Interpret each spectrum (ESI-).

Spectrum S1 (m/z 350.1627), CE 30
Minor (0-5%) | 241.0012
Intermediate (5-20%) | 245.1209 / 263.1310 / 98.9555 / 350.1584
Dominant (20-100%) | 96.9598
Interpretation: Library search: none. Candidate ion formulas, none certain: C15H28NO6S-, score 0.88. If right, neutral C15H29NO6S, [M-H]-. Assuming C15H28NO6S-: peaks explained: 263.1310 C12H23O4S-, 245.1209 C12H21O3S-, 96.9598 HO4S-. The spectrum may be mixed. tR 175 s.

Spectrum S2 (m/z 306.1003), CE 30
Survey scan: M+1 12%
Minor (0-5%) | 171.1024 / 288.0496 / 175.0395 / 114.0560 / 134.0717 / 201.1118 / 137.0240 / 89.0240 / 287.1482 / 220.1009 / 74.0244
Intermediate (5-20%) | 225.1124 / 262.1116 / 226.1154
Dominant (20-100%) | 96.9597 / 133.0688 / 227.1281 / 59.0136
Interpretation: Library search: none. Candidate ion formulas, none certain: C12H20NO6S-, score 0.83. If right, neutral C12H21NO6S, [M-H]-. Assuming C12H20NO6S-: assigned ions: 262.1116 C11H20NO4S-, 227.1281 C12H19O4-, 225.1124 C12H17O4-, 133.0688 C6H13OS-, 96.9597 HO4S-, 59.0136 C2H3O2-. tR 176 s.

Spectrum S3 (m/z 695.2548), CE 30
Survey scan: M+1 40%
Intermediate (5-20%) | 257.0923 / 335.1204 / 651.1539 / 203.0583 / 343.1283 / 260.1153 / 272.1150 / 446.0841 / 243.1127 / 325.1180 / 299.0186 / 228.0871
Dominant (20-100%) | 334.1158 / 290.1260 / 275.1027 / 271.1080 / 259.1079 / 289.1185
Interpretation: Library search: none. Candidate ion formulas, none certain: C34H39N4O12-, score 0.10. tR 175 s.

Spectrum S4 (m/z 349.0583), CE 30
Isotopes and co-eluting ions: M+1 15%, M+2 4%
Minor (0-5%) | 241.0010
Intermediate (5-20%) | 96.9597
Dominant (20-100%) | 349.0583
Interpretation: Best ion formula, uncertain: C13H17O9S-. tR 177 s.
Peak assignments: 96.9597 HO4S-; 241.0010 C6H9O8S-; 349.0583 C13H17O9S- (precursor)

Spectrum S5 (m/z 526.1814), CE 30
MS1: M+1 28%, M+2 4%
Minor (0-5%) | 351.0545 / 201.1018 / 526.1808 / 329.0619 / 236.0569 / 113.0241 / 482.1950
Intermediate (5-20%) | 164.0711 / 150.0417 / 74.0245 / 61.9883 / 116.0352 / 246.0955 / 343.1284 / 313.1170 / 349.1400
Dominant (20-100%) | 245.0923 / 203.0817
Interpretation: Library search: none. No confident formula. Small ions: 116.0352 C4H6NO3-, 74.0245 C2H4NO2-. tR 177 s.

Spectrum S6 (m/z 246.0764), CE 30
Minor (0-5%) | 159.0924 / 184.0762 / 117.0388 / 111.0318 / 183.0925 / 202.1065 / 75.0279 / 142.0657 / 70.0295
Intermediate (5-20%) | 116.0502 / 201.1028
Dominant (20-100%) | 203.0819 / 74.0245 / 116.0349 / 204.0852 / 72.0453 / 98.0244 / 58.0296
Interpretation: Best ion formula, uncertain: C13H12NO4-. The spectrum may be mixed. tR 175 s.
Peak assignments: 58.0296 C2H4NO-; 72.0453 C3H6NO-; 74.0245 C2H4NO2-; 98.0244 C4H4NO2-; 116.0349 C4H6NO3-; 116.0502 C8H6N-; 184.0762 C12H10NO- (CH2O3 lost)

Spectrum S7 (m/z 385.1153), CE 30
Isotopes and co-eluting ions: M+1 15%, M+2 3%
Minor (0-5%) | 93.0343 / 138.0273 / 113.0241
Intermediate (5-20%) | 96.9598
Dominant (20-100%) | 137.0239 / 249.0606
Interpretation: Best ion formula, uncertain: C14H25O10S-. This scan alone may not settle the call. tR 176 s.
Peak assignments: 93.0343 C6H5O-; 96.9598 HO4S-; 137.0239 C7H5O3-; 249.0606 C9H13O8-
Candidates for C14H26O10S [M-H]-, with the chance of each: 8% 3,4-dihydroxy-6-octoxy-5-sulfooxyoxane-2-carboxylic acid, CCCCCCCCOC1OC(C(=O)O)C(O)C(O)C1OS(=O)(=O)O; 4% CCCCCCCC(=O)C(O)C1OC(O)C(O)C(O)C1OS(=O)(=O)O; 88% something else

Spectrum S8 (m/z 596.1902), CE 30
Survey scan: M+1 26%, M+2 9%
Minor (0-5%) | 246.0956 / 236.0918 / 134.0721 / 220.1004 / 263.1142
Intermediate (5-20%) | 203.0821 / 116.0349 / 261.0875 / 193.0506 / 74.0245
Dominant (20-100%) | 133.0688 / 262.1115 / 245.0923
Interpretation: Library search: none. No confident formula. Small ions: 116.0349 C4H6NO3-, 74.0245 C2H4NO2-. tR 177 s.

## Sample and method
Organism: Medicago sativa (alfalfa silage)
MS platform: Thermo Orbitrap Exploris 120
Material: alfalfa silage
Method: negative mode
Treatment: Lactiplantibacillus plantarum BX62 inoculation
This injection: chromatography: Reversed phase; Phenomenex Kinetex HILIC (50 x 2.1 mm, 2.6 μm); sample source: BX62 Silage; factor: BX62 inoculation
Data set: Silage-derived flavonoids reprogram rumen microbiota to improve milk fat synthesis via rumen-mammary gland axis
